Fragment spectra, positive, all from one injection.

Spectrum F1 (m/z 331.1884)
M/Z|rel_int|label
57.070|4.21|C4H9+
69.070|2.95|C5H9+
71.086|4.03|C5H11+
81.070|4.26|C6H9+
91.054|7.21|C7H7+
95.086|5.53|C7H11+
109.101|4.84|C8H13+
121.101|3.46|C9H13+
147.117|3.33|C11H15+
149.060|3.78|C9H9O2+
149.096|12.85|C10H13O+
197.133|2.98|C15H17+
199.148|2.67|C15H19+
203.107|3.55|C13H15O2+
240.269|3.79|
253.195|2.87|C19H25+
267.174|3.17|C19H23O+
271.205|9.47|
285.184|6.74|C19H25O2+
287.200|3.04|C19H27O2+
313.275|2.59|
331.188|100.00|precursor
Tentative composition C20H27O4+. This scan alone may not settle the call. Retention 309 s.
Possible structures for C20H26O4 [M+H]+ (probability): 15-Hydroxy-7-oxodehydroabietic acid, CC(C)(O)c1ccc2c(c1)C(=O)CC1C(C)(C(=O)O)CCCC21C (20%) | CC1(C(=O)O)CCCC2(C)C1CCC1(C)c3cocc3C(=O)CC12 (8%) | not listed (72%)

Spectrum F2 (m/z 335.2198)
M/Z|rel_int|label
89.060|20.98|
93.070|13.78|C7H9+
107.086|23.13|C8H11+
109.101|55.71|C8H13+
121.101|11.68|C9H13+
122.109|50.59|
123.117|56.45|C9H15+
125.096|10.45|C8H13O+
133.101|18.54|C10H13+
147.117|20.57|C11H15+
148.125|13.18|C11H16+•
151.112|11.25|C10H15O+
163.112|12.27|C11H15O+
164.120|16.43|C11H16O+•
193.122|17.50|C12H17O2+
217.123|9.05|C14H17O2+
255.211|13.23|C19H27+
271.205|9.33|C19H27O+
272.213|37.30|C19H28O+•
273.217|8.82|
301.216|100.00|
302.219|23.21|
C20H31O4+; most likely C20H30O4 as [M+H]+. No structure assigned. Retention 312 s.
Possible structures for C20H30O4 [M+H]+ (probability): 9,13-Epidioxy-8(14)-abieten-18-oic acid, CC(C)C12C=C3CCC4C(C)(C(=O)O)CCCC4(C)C3(CC1)OO2 (12%) | CC(C)(OO)C1=CC2=CCC3C(C)(C(=O)O)CCCC3(C)C2CC1 (5%) | CC(C)C1=CC23CCC4C(C)(C(=O)O)CCCC4(C)C2CC1OO3 (4%) | not listed (79%)

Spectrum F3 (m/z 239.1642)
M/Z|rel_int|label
57.070|2.38|
69.070|2.10|
81.070|2.65|
95.086|4.87|C7H11+
105.034|2.10|
109.065|2.43|
109.101|3.12|
119.086|2.69|
123.080|4.75|C8H11O+
161.133|4.29|C12H17+
165.091|2.31|
179.143|100.00|C12H19O+
180.146|13.20|
183.104|5.85|
193.159|9.90|C13H21O+
221.154|4.53|C14H21O2+
239.164|36.30|precursor
[M+H]+ of C14H22O3; a weak lead is 3,4-Dimethyl-5-pentyl-2-furanpropanoic acid, CCCCCc1oc(CCC(=O)O)c(C)c1C or something close to it. Retention 311 s.
Possible structures for C14H22O3 [M+H]+ (probability): 3,4-Dimethyl-5-pentyl-2-furanpropanoic acid, CCCCCc1oc(CCC(=O)O)c(C)c1C (42%) | not listed (58%)

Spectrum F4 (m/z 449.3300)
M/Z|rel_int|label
57.070|15.97|C4H9+
69.070|23.06|C5H9+
71.086|12.18|C5H11+
81.070|31.35|C6H9+
83.086|28.22|C6H11+
89.060|31.40|
93.070|22.78|C7H9+
95.086|44.07|C7H11+
107.086|27.88|C8H11+
109.101|25.63|C8H13+
111.081|15.67|C7H11O+
121.101|41.11|C9H13+
123.117|19.96|C9H15+
133.086|15.08|
149.133|37.62|C11H17+
167.107|18.73|C10H15O2+
263.163|14.86|C16H23O3+
395.295|13.45|C27H39O2+
397.311|44.87|
413.306|13.02|C27H41O3+
431.316|100.00|C27H43O4+
432.320|31.67|
Tentative composition C27H45O5+. Another ion of the same compound would help confirm this. Retention 309 s.

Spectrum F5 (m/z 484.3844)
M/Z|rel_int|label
57.070|20.08|C4H9+
71.086|25.17|C5H11+
73.065|6.92|C4H9O+
83.086|3.43|
85.101|25.15|C6H13+
87.044|3.17|
89.060|100.00|C4H9O2+
90.063|3.46|
99.117|2.89|
117.091|4.74|C6H13O2+
133.086|47.68|C6H13O3+
134.089|2.64|
141.164|3.25|
177.112|14.58|C8H17O4+
185.190|2.86|
221.139|2.26|
229.216|7.42|C14H29O2+
273.242|5.07|
327.201|6.09|C14H31O8+
447.347|2.41|
467.359|9.31|C24H51O8+
468.362|3.74|
[M+NH4]+ of C24H50O8; a weak lead is CCCCCCCCCCOCCOCCOCCOCCOCCOCCOCCO or something close to it. Likely class: Organooxygen compounds. Retention 313 s.
Possible structures for C24H50O8 [M+NH4]+ (probability): CCCCCCCCCCOCCOCCOCCOCCOCCOCCOCCO (68%) | not listed (32%)

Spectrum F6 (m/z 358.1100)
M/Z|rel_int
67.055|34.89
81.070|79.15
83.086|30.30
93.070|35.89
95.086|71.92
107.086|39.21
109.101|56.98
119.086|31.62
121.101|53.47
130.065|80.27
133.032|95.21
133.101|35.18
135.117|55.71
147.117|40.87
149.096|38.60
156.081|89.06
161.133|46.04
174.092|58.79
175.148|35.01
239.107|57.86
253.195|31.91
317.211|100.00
Fragments with one fitting formula: 161.133 C12H17+, 156.081 C11H10N+, 147.117 C11H15+, 135.117 C10H15+, 133.101 C10H13+, 130.065 C9H8N+, 121.101 C9H13+, 119.086 C9H11+, 109.101 C8H13+, 107.086 C8H11+, 95.086 C7H11+, 93.070 C7H9+, 83.086 C6H11+, 81.070 C6H9+, 67.055 C5H7+. Commonly read as 130.065 (indole methylene), though other structures fit. Formula: undetermined. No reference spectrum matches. Retention 309 s.

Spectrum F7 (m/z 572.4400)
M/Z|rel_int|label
57.070|19.92|C4H9+
67.055|11.38|C5H7+
69.070|9.25|C5H9+
71.086|26.10|C5H11+
81.070|22.05|C6H9+
85.101|24.93|C6H13+
87.044|10.32|C4H7O2+
89.060|100.00|C4H9O2+
93.070|12.85|C7H9+
95.086|19.53|C7H11+
97.101|8.89|C7H13+
107.086|11.32|C8H11+
109.101|13.83|C8H13+
117.091|9.58|C6H13O2+
121.101|10.22|C9H13+
123.117|10.76|C9H15+
133.086|48.41|C6H13O3+
168.102|9.69|C9H14NO2+
177.112|15.98|C8H17O4+
187.112|9.41|C13H15O+
427.282|41.75|
428.285|13.39|
[M+NH4]+ of C28H58O10; a weak lead is CCCCCCCCCCOCCOCCOCCOCCOCCOCCOCCOCCOCCO or something close to it. Likely class: Organooxygen compounds. Retention 313 s.
Possible structures for C28H58O10 [M+NH4]+ (probability): CCCCCCCCCCOCCOCCOCCOCCOCCOCCOCCOCCOCCO (59%) | not listed (41%)

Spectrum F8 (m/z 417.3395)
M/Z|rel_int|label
69.070|29.74|C5H9+
81.070|58.89|C6H9+
93.070|24.57|C7H9+
95.086|55.71|C7H11+
107.086|37.30|C8H11+
109.101|55.08|C8H13+
119.086|22.64|C9H11+
121.101|37.08|C9H13+
123.117|24.45|C9H15+
133.101|28.17|C10H13+
135.117|27.20|C10H15+
147.117|42.09|C11H15+
149.096|24.98|C10H13O+
159.117|24.55|C12H15+
161.133|24.43|C12H17+
165.091|71.58|C10H13O2+
175.112|23.30|C12H15O+
381.317|22.64|C27H41O+
398.313|28.61|
399.327|84.47|C27H43O2+
400.330|29.08|
417.338|100.00|precursor
Tentative composition C27H45O3+. This scan alone may not settle the call. Retention 311 s.

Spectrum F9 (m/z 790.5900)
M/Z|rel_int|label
57.034|9.59|C3H5O+
59.050|100.00|C3H7O+
115.075|8.14|C6H11O2+
117.091|35.52|C6H13O2+
175.133|12.73|C9H19O3+
233.176|5.93|C12H25O4+
357.202|2.78|
447.346|3.33|
[M+NH4]+ of C39H80O14, probably CC(O)COC(C)COC(C)COC(C)COC(C)COC(C)COC(C)COC(C)COC(C)COC(C)COC(C)COC(C)COC(C)CO. Likely class: Organooxygen compounds. Retention 310 s.
Possible structures for C39H80O14 [M+NH4]+ (probability): CC(O)COC(C)COC(C)COC(C)COC(C)COC(C)COC(C)COC(C)COC(C)COC(C)COC(C)COC(C)COC(C)CO (77%) | not listed (23%)

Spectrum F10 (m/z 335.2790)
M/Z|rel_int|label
57.070|24.15|C4H9+
71.086|26.03|C5H11+
73.065|3.90|
85.101|27.17|C6H13+
89.060|100.00|
90.063|4.34|
93.070|4.17|C7H9+
95.086|4.89|C7H11+
107.070|4.97|C4H11O3+
107.086|3.95|
109.101|6.56|C8H13+
122.109|4.26|
123.117|5.22|C9H15+
133.086|32.15|
151.097|4.99|C6H15O4+
177.113|5.42|
185.133|5.01|
195.123|15.50|C8H19O5+
253.195|3.92|
271.205|5.26|
301.216|9.64|
335.279|4.47|precursor
[M+H]+ of C18H38O5; a weak lead is 2-[2-[2-(2-decoxyethoxy)ethoxy]ethoxy]ethanol, CCCCCCCCCCOCCOCCOCCOCCO or something close to it. Likely class: Organooxygen compounds. Retention 314 s.
Possible structures for C18H38O5 [M+H]+ (probability): 2-[2-[2-(2-decoxyethoxy)ethoxy]ethoxy]ethanol, CCCCCCCCCCOCCOCCOCCOCCO (66%) | not listed (34%)

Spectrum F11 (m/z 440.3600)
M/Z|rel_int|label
57.070|19.54|C4H9+
69.070|4.17|C5H9+
71.086|23.40|C5H11+
73.065|5.66|C4H9O+
81.070|4.99|C6H9+
83.086|4.43|C6H11+
85.101|24.00|C6H13+
87.044|3.26|
89.060|100.00|C4H9O2+
90.063|3.78|
95.086|5.67|C7H11+
107.086|4.10|C8H11+
109.101|6.29|C8H13+
121.101|4.64|C9H13+
123.117|4.89|C9H15+
133.086|45.00|C6H13O3+
149.096|20.80|C10H13O+
177.112|13.99|C8H17O4+
229.216|6.95|C14H29O2+
283.175|9.32|C12H27O7+
423.331|16.77|C22H47O7+
424.335|4.36|
[M+NH4]+ of C22H46O7; a weak lead is CCCCCCCCCCOCCOCCOCCOCCOCCOCCO or something close to it. Likely class: Organooxygen compounds. Retention 313 s.
Possible structures for C22H46O7 [M+NH4]+ (probability): CCCCCCCCCCOCCOCCOCCOCCOCCOCCO (62%) | CC(C)CCCCCCCOCCOCCOCCOCCOCCOCCO (6%) | not listed (32%)

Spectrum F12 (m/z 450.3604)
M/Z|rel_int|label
81.070|21.39|C6H9+
83.086|9.74|C6H11+
93.070|16.13|C7H9+
95.086|28.64|C7H11+
105.070|11.04|C8H9+
107.086|20.19|C8H11+
109.101|29.13|C8H13+
119.085|12.35|C9H11+
121.101|15.58|C9H13+
123.117|11.19|C9H15+
133.101|13.55|C10H13+
135.117|13.75|C10H15+
145.101|15.20|C11H13+
147.117|15.23|C11H15+
159.117|18.30|C12H15+
161.132|12.35|C12H17+
213.164|9.77|C16H21+
379.300|22.06|C27H39O+
397.310|100.00|C27H41O2+
398.314|30.13|
415.322|48.39|C27H43O3+
416.324|18.01|
C27H48NO4+; most likely C27H44O4 as [M+NH4]+. No structure assigned. Likely class: Steroids and steroid derivatives. Retention 312 s.
Possible structures for C27H44O4 [M+NH4]+ (probability): 3beta,7alpha-Dihydroxy-5-cholestenoate, CC(CCCC(C)C1CCC2C3C(O)C=C4CC(O)CCC4(C)C3CCC12C)C(=O)O (17%) | CC(CCCC(C)C1CCC2C3=CCC4CC(O)CCC4(C)C3CC(O)C21C)C(=O)O (in silico) (3%) | not listed (80%)

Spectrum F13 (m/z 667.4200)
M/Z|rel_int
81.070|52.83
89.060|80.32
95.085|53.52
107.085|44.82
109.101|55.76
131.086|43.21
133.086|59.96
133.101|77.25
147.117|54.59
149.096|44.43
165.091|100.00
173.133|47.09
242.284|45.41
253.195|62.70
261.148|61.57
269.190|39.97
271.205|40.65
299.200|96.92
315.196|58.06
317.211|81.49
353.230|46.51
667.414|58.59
Fragments with one fitting formula: 173.133 C13H17+, 147.117 C11H15+, 133.101 C10H13+, 131.086 C10H11+, 109.101 C8H13+, 107.085 C8H11+, 95.085 C7H11+, 89.060 C4H9O2+, 81.070 C6H9+. Commonly read as 89.060 (polyethylene glycol unit), though other structures fit. Formula candidates: C40H59O8+ (score 0.17, explains 96%). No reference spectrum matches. Retention 316 s.

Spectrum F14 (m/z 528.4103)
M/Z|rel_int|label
57.070|19.32|C4H9+
71.086|22.62|C5H11+
73.065|6.38|C4H9O+
81.070|2.66|
83.086|3.72|
85.101|27.34|C6H13+
87.044|4.50|C4H7O2+
89.060|100.00|C4H9O2+
90.063|4.17|
95.086|2.66|
99.117|3.03|
117.091|5.02|C6H13O2+
133.086|46.75|C6H13O3+
134.089|2.94|
141.164|2.91|
177.112|15.23|C8H17O4+
185.190|3.42|
229.216|7.65|C14H29O2+
273.242|4.08|C16H33O3+
371.228|3.05|
447.349|3.97|
511.389|5.37|
Likely CCCCCCCCCCOCCOCCOCCOCCOCCOCCOCCOCCO or a close isomer (C26H54O9, [M+NH4]+). Likely class: Organooxygen compounds. Retention 313 s.
Possible structures for C26H54O9 [M+NH4]+ (probability): CCCCCCCCCCOCCOCCOCCOCCOCCOCCOCCOCCO (71%) | not listed (29%)

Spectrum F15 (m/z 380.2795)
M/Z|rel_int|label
57.070|4.23|C4H9+
71.086|4.70|C5H11+
85.101|4.30|C6H13+
89.060|17.61|
107.086|3.53|
109.101|12.49|C8H13+
122.109|7.35|
123.117|12.14|C9H15+
133.086|6.52|
133.101|4.09|C10H13+
147.117|5.91|C11H15+
163.112|3.65|
164.120|3.53|
193.122|4.53|C12H17O2+
243.211|4.06|C18H27+
253.195|5.03|C19H25+
255.210|4.29|C19H27+
271.205|5.75|C19H27O+
272.213|14.93|C19H28O+•
301.216|100.00|C20H29O2+
302.219|24.46|
318.218|5.63|
C22H38NO4+; most likely C22H34O4 as [M+NH4]+. No structure assigned. Likely class: Prenol lipids. Retention 312 s.

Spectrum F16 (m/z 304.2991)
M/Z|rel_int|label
58.066|19.69|C3H8N+
81.070|1.68|
85.065|2.72|
91.054|54.69|C7H7+
92.058|4.04|
93.070|1.22|
95.086|2.03|
107.086|1.37|
109.101|2.60|C8H13+
121.101|1.41|
135.117|1.42|
149.096|2.01|
180.102|6.03|
212.237|27.91|C14H30N+
213.241|3.95|
269.190|1.21|
304.299|100.00|precursor
[M]+ of C21H38N; a weak lead is Benzododecinium, CCCCCCCCCCCC[N+](C)(C)Cc1ccccc1 or something close to it. Likely class: Benzene and substituted derivatives. Retention 309 s.
Possible structures for C21H38N [M]+ (probability): Benzododecinium, CCCCCCCCCCCC[N+](C)(C)Cc1ccccc1 (65%) | not listed (35%)

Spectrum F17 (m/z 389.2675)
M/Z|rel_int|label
69.070|9.55|C5H9+
81.070|14.23|C6H9+
83.086|7.14|C6H11+
95.086|11.80|C7H11+
97.101|6.27|C7H13+
107.085|8.11|C8H11+
109.101|11.47|C8H13+
121.101|8.02|C9H13+
135.117|7.59|C10H15+
149.096|22.69|C10H13O+
165.091|100.00|C10H13O2+
166.095|10.17|
175.112|6.95|C12H15O+
177.091|12.02|C11H13O2+
191.107|10.42|C12H15O2+
199.112|6.16|C14H15O+
203.107|11.73|C13H15O2+
205.122|18.27|C13H17O2+
231.138|6.39|C15H19O2+
343.263|8.30|C23H35O2+
371.257|16.60|C24H35O3+
389.269|12.87|precursor
C24H37O4+; most likely C24H36O4 as [M+H]+. No structure assigned. Likely class: Prenol lipids. Retention 314 s.
Possible structures for C24H36O4 [M+H]+ (probability): CC(=CCCC(C)CCCC1(C)CCc2c(C)c(O)c(C)c(C)c2O1)C(=O)O (in silico) (15%) | not listed (85%)

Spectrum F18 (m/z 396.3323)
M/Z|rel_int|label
57.070|20.26|C4H9+
71.086|23.35|C5H11+
73.065|5.11|C4H9O+
83.086|3.82|
85.101|24.77|C6H13+
89.060|100.00|C4H9O2+
90.063|4.16|
99.117|2.80|
133.086|45.85|C6H13O3+
134.089|2.90|
135.081|3.48|
141.164|2.70|
151.097|3.35|
177.112|9.14|C8H17O4+
185.190|2.59|
195.123|2.40|
229.216|5.72|
239.149|15.09|C10H23O6+
273.242|2.74|
379.306|26.59|C20H43O6+
380.309|6.88|
[M+NH4]+ of C20H42O6; a weak lead is 2-[2-[2-[2-(2-decoxyethoxy)ethoxy]ethoxy]ethoxy]ethanol, CCCCCCCCCCOCCOCCOCCOCCOCCO or something close to it. Likely class: Organooxygen compounds. Retention 313 s.
Possible structures for C20H42O6 [M+NH4]+ (probability): 2-[2-[2-[2-(2-decoxyethoxy)ethoxy]ethoxy]ethoxy]ethanol, CCCCCCCCCCOCCOCCOCCOCCOCCO (53%) | CCCCC(C)CCCCOCCOCCOCCOCCOCCO (6%) | CCCCCCC(C)CCOCCOCCOCCOCCOCCO (5%) | CC(C)CCCCCCCOCCOCCOCCOCCOCCO (4%) | CCCCCC(C)CCCOCCOCCOCCOCCOCCO (4%) | not listed (28%)

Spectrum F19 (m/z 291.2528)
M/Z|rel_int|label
57.070|26.71|C4H9+
67.055|3.22|
69.070|3.92|
71.086|27.51|C5H11+
81.070|5.89|C6H9+
83.086|2.93|
85.101|27.49|C6H13+
89.060|100.00|
90.063|3.36|
93.070|4.61|C7H9+
95.086|7.21|C7H11+
105.070|3.16|
107.070|4.52|C4H11O3+
107.086|4.41|C8H11+
109.101|6.52|C8H13+
121.101|4.14|C9H13+
133.086|19.92|
133.101|2.87|
149.096|24.16|
151.097|27.86|C6H15O4+
165.091|5.98|
263.199|3.28|
[M+H]+ of C16H34O4; a weak lead is 2-[2-(2-decoxyethoxy)ethoxy]ethanol, CCCCCCCCCCOCCOCCOCCO or something close to it. Likely class: Organooxygen compounds. Retention 314 s.
Possible structures for C16H34O4 [M+H]+ (probability): 2-[2-(2-decoxyethoxy)ethoxy]ethanol, CCCCCCCCCCOCCOCCOCCO (67%) | 2-[2-(2-decan-2-yloxyethoxy)ethoxy]ethanol, CCCCCCCCC(C)OCCOCCOCCO (7%) | not listed (26%)

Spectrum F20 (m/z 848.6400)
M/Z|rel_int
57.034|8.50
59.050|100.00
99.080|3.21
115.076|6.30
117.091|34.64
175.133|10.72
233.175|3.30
Fragments with one fitting formula: 59.050 C3H7O+, 57.034 C3H5O+. Formula: undetermined. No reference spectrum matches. Retention 316 s.

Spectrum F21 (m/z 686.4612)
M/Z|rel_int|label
59.050|7.17|C3H7O+
81.070|7.26|C6H9+
89.060|7.00|
95.086|6.65|C7H11+
107.086|6.54|C8H11+
109.101|8.00|C8H13+
123.117|8.53|C9H15+
133.101|7.12|C10H13+
147.117|5.36|C11H15+
149.096|16.81|C10H13O+
187.111|5.45|C13H15O+
253.196|7.47|C19H25+
272.212|7.88|
293.211|6.66|C18H29O3+
299.200|6.66|C20H27O2+
301.216|100.00|C20H29O2+
302.219|21.63|
315.195|4.66|C20H27O3+
317.210|8.76|C20H29O3+
318.216|5.24|
327.289|11.13|C20H39O3+
353.231|4.57|C20H33O5+
Tentative composition C40H64NO8+. This scan alone may not settle the call. Retention 313 s.

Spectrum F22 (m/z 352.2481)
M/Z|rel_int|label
57.070|15.84|C4H9+
71.086|18.09|C5H11+
85.101|17.80|C6H13+
89.060|73.54|
107.070|4.06|C4H11O3+
109.101|16.48|C8H13+
122.109|8.74|
123.117|17.61|C9H15+
133.086|26.78|
133.101|4.55|C10H13+
147.117|5.07|C11H15+
163.112|4.14|C11H15O+
177.112|6.74|
193.122|6.81|C12H17O2+
195.123|19.45|
255.211|5.49|C19H27+
272.213|14.53|C19H28O+•
301.216|100.00|
302.219|26.10|
318.219|4.64|
335.279|24.08|
336.282|5.31|
Tentative composition C20H34NO4+. Retention 313 s.
Possible structures for C20H30O4 [M+NH4]+ (probability): CC(C)(OO)C1=CC2=CCC3C(C)(C(=O)O)CCCC3(C)C2CC1 (7%) | 9,13-Epidioxy-8(14)-abieten-18-oic acid, CC(C)C12C=C3CCC4C(C)(C(=O)O)CCCC4(C)C3(CC1)OO2 (6%) | CC(C)C1=CC23CCC4C(C)(C(=O)O)CCCC4(C)C2CC1OO3 (4%) | not listed (83%)

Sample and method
Species: Rattus norvegicus
Instrument: Q Exactive
Material: feces
Dataset: ONR RatStudy
Keywords: Sleep Deprivation
